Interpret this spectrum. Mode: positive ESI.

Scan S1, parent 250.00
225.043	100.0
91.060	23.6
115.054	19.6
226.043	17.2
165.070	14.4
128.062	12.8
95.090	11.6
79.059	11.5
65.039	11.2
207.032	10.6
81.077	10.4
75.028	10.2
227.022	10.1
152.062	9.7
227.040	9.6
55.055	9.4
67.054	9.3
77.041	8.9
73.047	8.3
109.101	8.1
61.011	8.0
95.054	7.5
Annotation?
Reads as siloxane background ion. This scan alone may not settle the call. (p = 0.93). Eluted at 14.9 min.

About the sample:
Acquired on: Q Exactive HF-X
Extract: water (water-soluble organic compounds)
Run type: standard
Material: urban dust reference material
Data set: MCOH LC-Orbitrap HRMS ESI+ WSOC Dataset
Repository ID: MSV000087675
